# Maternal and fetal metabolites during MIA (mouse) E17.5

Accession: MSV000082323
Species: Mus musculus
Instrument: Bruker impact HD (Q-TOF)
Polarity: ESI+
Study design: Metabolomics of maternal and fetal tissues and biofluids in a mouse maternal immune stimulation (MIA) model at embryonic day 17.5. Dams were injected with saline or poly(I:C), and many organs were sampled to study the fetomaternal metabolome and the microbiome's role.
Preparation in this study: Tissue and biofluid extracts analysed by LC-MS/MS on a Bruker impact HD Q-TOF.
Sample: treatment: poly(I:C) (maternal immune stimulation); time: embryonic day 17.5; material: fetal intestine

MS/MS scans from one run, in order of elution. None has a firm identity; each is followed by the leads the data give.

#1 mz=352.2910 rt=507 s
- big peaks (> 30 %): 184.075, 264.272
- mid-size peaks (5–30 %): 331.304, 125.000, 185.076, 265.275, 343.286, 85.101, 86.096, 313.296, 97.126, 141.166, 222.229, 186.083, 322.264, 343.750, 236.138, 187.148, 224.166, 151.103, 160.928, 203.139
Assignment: Small ions: 86.096 C5H12N+, 85.101 C6H13+.

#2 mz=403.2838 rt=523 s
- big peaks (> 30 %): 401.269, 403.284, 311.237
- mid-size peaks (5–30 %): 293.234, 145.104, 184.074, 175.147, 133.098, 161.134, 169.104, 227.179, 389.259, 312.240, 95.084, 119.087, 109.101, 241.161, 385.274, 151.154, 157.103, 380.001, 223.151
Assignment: Best ion formula, uncertain: C25H39O4+.

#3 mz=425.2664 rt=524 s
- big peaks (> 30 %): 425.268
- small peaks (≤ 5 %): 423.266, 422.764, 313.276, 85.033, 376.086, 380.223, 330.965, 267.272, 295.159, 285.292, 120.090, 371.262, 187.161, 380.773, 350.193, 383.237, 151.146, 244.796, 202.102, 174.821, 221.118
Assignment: Best ion formula, uncertain: C25H38NaO4+. This ion alone may not settle the call.

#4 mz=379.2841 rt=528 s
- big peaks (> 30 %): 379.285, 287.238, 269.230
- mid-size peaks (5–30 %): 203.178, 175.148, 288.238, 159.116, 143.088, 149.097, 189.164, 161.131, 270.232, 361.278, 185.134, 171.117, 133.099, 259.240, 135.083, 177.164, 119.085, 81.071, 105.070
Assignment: Composition C23H39O4+; not identified further. A better scan would help confirm this. (p = 0.95).
Peak formulas, by exact mass: 81.071 C6H9+; 105.070 C8H9+; 119.085 C9H11+; 149.097 C10H13O+; 171.117 C13H15+; 175.148 C13H19+; 177.164 C13H21+; 185.134 C14H17+; 189.164 C14H21+; 287.238 C20H31O+; 379.285 C23H39O4+ (precursor)

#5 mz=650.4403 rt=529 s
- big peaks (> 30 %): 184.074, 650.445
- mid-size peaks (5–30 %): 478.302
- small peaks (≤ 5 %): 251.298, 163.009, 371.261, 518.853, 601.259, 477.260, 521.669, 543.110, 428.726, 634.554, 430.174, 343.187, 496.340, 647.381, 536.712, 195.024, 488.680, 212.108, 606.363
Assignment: Likely the lipid PC 25:1;O (C33H64NO9P, [M+H]+). (p = 0.74).
Peak formulas, by exact mass: 184.074 C5H15NO4P+; 650.445 C33H65NO9P+ (precursor)

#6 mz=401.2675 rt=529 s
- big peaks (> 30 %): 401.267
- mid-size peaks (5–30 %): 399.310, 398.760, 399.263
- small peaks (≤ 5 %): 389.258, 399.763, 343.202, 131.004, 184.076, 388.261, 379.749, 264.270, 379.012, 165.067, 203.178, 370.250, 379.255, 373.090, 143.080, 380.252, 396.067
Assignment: Best ion formula, uncertain: C23H38NaO4+. This ion alone may not settle the call.

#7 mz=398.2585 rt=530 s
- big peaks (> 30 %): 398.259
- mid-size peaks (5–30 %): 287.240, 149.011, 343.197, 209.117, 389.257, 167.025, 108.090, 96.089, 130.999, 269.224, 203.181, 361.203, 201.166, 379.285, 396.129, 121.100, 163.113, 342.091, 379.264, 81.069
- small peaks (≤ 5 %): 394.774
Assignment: Small ions: 163.113 C11H15O+, 81.069 C6H9+.

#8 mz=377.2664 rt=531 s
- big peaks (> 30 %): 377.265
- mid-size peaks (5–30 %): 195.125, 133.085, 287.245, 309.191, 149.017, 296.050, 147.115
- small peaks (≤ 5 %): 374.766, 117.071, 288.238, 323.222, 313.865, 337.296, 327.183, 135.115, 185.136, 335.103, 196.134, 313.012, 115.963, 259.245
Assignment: Best ion formula, uncertain: C21H38NaO4+. This ion alone may not settle the call.

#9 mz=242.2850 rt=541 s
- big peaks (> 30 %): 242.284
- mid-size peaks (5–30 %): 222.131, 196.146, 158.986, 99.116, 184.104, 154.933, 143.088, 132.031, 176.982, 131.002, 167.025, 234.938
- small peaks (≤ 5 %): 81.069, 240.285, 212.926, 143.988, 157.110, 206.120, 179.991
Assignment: Best ion formula, uncertain: C16H36N+.

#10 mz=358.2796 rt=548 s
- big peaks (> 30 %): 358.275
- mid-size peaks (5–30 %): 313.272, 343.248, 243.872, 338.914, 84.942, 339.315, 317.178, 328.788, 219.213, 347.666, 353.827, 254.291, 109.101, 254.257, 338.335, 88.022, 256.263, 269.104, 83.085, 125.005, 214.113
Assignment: Small ions: 109.101 C8H13+, 83.085 C6H11+.

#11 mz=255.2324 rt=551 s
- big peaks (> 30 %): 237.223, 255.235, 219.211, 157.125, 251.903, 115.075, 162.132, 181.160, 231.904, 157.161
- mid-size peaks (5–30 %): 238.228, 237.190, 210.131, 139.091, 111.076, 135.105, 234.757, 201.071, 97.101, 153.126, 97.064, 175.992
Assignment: Composition C16H31O2+; not identified further.

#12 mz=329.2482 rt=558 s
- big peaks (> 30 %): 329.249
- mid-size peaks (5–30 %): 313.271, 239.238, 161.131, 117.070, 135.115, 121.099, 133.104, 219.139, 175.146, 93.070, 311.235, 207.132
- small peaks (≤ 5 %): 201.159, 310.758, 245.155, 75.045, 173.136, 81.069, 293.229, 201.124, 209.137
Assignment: Composition C22H33O2+; not identified further.

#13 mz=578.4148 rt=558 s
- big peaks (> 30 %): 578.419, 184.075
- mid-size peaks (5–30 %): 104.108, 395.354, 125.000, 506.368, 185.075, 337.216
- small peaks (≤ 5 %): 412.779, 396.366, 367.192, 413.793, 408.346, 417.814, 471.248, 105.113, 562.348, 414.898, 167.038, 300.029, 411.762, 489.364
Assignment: Tentatively the lipid LPC 22:1 (C30H60NO7P, [M+H]+). A better scan would help confirm this. (p = 0.61).
Peak formulas, by exact mass: 104.108 C5H14NO+; 125.000 C2H6O4P+; 184.075 C5H15NO4P+; 337.216 C16H34O5P+; 395.354 C25H47O3+; 408.346 C25H46NO3+; 578.419 C30H61NO7P+ (precursor)

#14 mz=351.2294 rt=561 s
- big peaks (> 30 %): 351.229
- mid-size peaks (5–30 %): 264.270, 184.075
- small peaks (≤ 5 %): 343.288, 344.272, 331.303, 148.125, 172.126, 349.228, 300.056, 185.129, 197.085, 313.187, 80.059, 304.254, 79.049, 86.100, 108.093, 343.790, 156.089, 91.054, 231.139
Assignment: Small ions: 91.054 C7H7+.

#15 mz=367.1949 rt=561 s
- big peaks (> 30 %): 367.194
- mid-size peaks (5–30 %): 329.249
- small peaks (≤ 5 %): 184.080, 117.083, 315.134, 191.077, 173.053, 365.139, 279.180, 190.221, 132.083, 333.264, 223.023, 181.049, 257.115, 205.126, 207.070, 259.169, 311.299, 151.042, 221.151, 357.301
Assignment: Unassigned.

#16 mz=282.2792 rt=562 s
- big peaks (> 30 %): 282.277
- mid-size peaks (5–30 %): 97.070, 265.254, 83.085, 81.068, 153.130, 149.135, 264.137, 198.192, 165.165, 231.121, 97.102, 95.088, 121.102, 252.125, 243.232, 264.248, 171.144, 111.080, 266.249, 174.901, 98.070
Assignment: Neutral losses: NH3 to 265.254. Small ions: 97.102 C7H13+, 83.085 C6H11+.

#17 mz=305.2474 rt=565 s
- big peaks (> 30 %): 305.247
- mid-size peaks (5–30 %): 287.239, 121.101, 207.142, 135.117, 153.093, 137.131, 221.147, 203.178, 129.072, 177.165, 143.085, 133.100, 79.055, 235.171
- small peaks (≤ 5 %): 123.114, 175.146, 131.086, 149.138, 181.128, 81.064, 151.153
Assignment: Composition C20H33O2+; not identified further.

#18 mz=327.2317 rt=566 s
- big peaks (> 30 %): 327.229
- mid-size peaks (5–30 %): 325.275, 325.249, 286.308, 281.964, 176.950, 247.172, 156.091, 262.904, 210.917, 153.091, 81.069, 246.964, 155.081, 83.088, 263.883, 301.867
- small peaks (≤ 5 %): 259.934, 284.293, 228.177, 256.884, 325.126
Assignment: Composition C20H32NaO2+; not identified further. This ion alone may not settle the call.

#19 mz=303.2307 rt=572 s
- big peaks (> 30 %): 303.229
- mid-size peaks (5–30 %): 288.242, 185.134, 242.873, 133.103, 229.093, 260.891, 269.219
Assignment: Best ion formula, uncertain: C18H32NaO2+. A better scan would help confirm this.

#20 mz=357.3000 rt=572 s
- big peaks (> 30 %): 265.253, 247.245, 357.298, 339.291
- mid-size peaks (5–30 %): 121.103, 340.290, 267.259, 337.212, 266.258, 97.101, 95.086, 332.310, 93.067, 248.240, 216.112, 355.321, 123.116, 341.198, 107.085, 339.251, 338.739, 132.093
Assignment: Composition C21H41O4+; not identified further. (p = 1.00).
Peak formulas, by exact mass: 95.086 C7H11+; 97.101 C7H13+; 123.116 C9H15+; 265.253 C18H33O+; 339.291 C21H39O3+

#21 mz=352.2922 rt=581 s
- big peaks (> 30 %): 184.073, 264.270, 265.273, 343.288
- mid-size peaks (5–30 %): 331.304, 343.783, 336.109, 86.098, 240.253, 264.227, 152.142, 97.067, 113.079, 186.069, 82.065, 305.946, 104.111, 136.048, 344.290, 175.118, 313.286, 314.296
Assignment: Small ions: 82.065 C5H8N+.

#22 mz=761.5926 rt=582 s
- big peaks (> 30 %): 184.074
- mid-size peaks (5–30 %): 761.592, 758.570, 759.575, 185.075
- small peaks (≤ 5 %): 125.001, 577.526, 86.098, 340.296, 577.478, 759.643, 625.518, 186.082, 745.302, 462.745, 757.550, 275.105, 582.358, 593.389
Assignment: Likely the lipid PC 34:1 (C42H82NO8P, [M+H]+). The selected precursor is its M+1 isotope peak. (p = 0.74)
